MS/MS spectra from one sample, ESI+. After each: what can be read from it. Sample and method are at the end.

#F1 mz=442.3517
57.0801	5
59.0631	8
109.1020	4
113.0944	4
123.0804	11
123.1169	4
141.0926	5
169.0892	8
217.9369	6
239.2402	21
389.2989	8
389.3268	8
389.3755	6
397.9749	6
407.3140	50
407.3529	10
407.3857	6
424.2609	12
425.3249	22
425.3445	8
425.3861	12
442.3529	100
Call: Ion formula probably C25H48NO5+. RT = 3.7 min

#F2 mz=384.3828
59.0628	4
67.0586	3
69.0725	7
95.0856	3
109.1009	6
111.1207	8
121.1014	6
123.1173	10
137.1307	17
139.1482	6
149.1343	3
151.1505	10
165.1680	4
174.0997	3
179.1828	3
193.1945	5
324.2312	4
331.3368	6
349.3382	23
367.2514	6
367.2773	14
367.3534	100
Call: Ion formula probably C24H50NO2+. RT = 3.5 min

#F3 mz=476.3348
57.0699	2
67.0561	2
81.0744	4
83.0875	3
105.0340	8	C7H5O+
133.0858	9
179.0703	54	C10H11O3+
195.0394	20
245.2314	10
263.2372	7	C18H31O+
337.2735	87	C21H37O3+
441.3000	100	C28H41O4+ (H2O + NH3 lost)
Call: Ion C28H46NO5+, likely [M+NH4]+ of C28H42O5; structure open. (p = 0.87). RT = 3.6 min.
Structure candidates for C28H42O5 [M+NH4]+, most likely first: 0.45 CCCCCC=CCC=CCCCCCCCC(=O)OC(CO)COC(=O)c1ccccc1; 0.03 CCCCCC=CCC=CCCCCCCCC(=O)OCC(CO)OC(=O)c1ccccc1 (in silico); 0.52 other

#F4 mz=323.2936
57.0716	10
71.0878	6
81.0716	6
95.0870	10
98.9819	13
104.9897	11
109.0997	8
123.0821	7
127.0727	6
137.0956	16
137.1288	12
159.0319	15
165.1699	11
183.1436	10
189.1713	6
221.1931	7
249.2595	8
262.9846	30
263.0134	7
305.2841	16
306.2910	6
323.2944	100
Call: Ion formula probably C21H39O2+. RT = 3.5 min

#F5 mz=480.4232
57.0705	3
59.0628	2
89.0621	8
95.0896	1
127.0845	3
133.0862	9
151.0995	4
151.1480	4
177.1198	4
223.0683	3
239.1545	12
281.0538	10
297.0820	8
463.1622	3
463.3987	100	C26H55O6+ (NH3 lost)
480.4266	43	C26H58NO6+ precursor
Call: Tentatively 2-[2-[2-[2-(2-hexadecoxyethoxy)ethoxy]ethoxy]ethoxy]ethanol, CCCCCCCCCCCCCCCCOCCOCCOCCOCCOCCO or a related isomer (C26H54O6, [M+NH4]+). Likely class: Organooxygen compounds. (p = 0.54). RT = 3.6 min.
Structure candidates for C26H54O6 [M+NH4]+, most likely first: 0.54 2-[2-[2-[2-(2-hexadecoxyethoxy)ethoxy]ethoxy]ethoxy]ethanol, CCCCCCCCCCCCCCCCOCCOCCOCCOCCOCCO; 0.46 other

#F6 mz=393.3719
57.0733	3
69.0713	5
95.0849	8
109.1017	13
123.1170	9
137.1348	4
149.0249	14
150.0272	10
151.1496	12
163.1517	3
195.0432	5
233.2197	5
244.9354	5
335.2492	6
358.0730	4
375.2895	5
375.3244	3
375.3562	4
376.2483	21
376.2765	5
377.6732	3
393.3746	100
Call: Ion formula probably C26H49O2+. RT = 3.7 min

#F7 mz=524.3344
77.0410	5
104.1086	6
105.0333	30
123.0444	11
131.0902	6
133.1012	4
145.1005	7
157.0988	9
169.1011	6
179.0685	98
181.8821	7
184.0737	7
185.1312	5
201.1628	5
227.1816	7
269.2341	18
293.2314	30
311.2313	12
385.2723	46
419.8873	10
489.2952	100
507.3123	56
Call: Neutral losses: NH3 to 507.3123. Fragments with one fitting formula: 169.1011 C13H13+. RT = 3.4 min

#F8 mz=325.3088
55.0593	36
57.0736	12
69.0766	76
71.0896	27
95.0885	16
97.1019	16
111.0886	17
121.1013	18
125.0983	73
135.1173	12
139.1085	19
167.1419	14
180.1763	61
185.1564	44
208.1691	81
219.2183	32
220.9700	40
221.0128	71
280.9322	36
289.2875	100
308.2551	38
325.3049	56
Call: Neutral losses: 2 H2O to 289.2875. Fragments with one fitting formula: 121.1013 C9H13+, 97.1019 C7H13+. RT = 3.8 min

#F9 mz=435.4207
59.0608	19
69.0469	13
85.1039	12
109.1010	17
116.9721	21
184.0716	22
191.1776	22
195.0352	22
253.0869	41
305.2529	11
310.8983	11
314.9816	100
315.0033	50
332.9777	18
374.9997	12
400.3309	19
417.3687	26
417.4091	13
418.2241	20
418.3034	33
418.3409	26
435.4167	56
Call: Fragments with one fitting formula: 109.1010 C8H13+, 59.0608 C2H7N2+. RT = 3.6 min

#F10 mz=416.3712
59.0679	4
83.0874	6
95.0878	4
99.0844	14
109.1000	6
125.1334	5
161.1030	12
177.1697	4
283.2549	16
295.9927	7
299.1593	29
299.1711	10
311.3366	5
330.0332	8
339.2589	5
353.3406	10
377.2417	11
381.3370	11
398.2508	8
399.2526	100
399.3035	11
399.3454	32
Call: Neutral losses: NH3 to 399.3454, H2O + NH3 to 381.3370. RT = 3.6 min

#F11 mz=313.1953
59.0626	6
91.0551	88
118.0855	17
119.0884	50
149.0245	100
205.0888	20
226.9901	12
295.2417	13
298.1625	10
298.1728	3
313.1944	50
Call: Ion formula probably C24H25+. This ion alone may not settle the call. Much of the strong signal is not assigned to this ion. RT = 3.4 min

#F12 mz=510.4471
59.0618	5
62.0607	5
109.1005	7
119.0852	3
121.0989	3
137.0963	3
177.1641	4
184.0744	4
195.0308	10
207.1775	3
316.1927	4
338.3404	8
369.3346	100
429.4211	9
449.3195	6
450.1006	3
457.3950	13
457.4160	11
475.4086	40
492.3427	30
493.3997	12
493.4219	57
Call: Neutral losses: NH3 to 493.4219. Fragments with one fitting formula: 62.0607 C2H8NO+. RT = 3.4 min

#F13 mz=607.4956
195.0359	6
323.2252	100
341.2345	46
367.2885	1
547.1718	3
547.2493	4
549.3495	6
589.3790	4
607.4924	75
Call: Ranked ion formulas (unconfirmed): C36H68N2O3P+ (score 0.14, explains 71%). RT = 3.3 min

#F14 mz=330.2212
59.0605	3
65.0398	1
81.0705	2
91.0555	67	C7H7+
95.0888	1
109.1020	1
119.0858	54	C9H11+
121.1004	2
149.0228	87
165.1302	1
193.1439	2
205.0856	32
207.9156	2
235.1723	2
239.0623	5
257.2526	4
295.2233	5
295.3004	2
313.1432	50
313.1936	100	C24H25+ (NH3 lost)
313.2358	2
330.2215	42	C24H28N+ precursor
Call: Ion formula probably C24H28N+. (p = 0.76). RT = 3.4 min

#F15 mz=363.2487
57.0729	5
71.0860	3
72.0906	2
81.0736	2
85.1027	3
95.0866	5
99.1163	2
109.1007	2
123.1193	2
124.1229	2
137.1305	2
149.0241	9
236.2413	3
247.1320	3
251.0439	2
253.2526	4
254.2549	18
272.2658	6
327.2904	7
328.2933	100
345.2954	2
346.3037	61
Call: Ion formula probably C22H35O4+. Much of the strong signal is not assigned to this ion. RT = 3.3 min

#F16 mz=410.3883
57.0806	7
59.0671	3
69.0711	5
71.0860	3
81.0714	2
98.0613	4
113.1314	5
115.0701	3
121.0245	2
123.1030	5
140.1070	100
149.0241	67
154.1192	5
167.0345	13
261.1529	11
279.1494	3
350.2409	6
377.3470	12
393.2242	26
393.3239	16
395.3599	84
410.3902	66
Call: Fragments with one fitting formula: 113.1314 C8H17+, 69.0711 C5H9+. RT = 3.5 min

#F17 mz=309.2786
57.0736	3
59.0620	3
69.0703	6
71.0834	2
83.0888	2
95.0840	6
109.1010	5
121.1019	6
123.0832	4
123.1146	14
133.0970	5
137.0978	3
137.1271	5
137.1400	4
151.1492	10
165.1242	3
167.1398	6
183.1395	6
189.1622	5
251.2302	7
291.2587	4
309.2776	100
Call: Ion formula probably C20H37O2+. RT = 3.2 min

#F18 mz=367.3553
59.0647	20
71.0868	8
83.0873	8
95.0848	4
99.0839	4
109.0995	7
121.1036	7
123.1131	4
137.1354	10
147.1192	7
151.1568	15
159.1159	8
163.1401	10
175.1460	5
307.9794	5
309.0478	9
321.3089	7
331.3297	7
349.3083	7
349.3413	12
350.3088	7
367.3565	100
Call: Ion formula probably C24H47O2+. RT = 3.8 min

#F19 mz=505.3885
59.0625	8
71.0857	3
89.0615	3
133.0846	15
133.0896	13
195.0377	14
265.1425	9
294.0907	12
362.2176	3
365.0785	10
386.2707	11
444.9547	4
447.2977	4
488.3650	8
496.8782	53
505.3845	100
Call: Neutral losses: NH3 to 488.3650. Fragments with one fitting formula: 71.0857 C5H11+. RT = 3.8 min

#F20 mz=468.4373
59.0636	14
89.0625	4
133.0828	3
133.0931	3
149.1352	2
177.1145	7
251.2450	1
274.2114	4
283.1695	19
393.3709	2
408.2884	5
415.3907	3
433.3708	2
433.4020	100	C29H53O2+ (H2O + NH3 lost)
450.4031	3
451.3651	5
451.4180	45	C29H55O3+ (NH3 lost)
468.4367	36	C29H58NO3+ precursor
Call: Ion formula probably C29H58NO3+. (p = 0.70). RT = 3.5 min.
Structure candidates for C29H54O3 [M+NH4]+, most likely first: 0.07 CCCCCCCCC=CCCCCCCCCCCCCCCC1C(=O)OC(C)C1O (in silico); 0.93 other

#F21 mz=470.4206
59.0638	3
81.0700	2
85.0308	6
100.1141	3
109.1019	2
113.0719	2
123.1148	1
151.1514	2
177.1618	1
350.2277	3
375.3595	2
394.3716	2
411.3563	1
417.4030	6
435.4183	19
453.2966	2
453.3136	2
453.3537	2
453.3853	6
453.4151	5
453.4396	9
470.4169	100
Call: Fragments with one fitting formula: 113.0719 C5H9N2O+, 109.1019 C8H13+, 81.0700 C6H9+. RT = 3.6 min

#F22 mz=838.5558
184.0729	13	C5H15NO4P+
802.5178	1
820.5458	18	C46H79NO9P+ (H2O lost)
835.8921	2
838.5551	100	C46H81NO10P+ precursor
Call: Ion C46H81NO10P+, likely [M+H]+ of C46H80NO10P; structure open. (p = 0.78). RT = 3.7 min

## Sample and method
Organism: Mus musculus
Sample: material: Kidney; genotype: db/db diabetic; method: positive ion mode; health: diabetic
Project: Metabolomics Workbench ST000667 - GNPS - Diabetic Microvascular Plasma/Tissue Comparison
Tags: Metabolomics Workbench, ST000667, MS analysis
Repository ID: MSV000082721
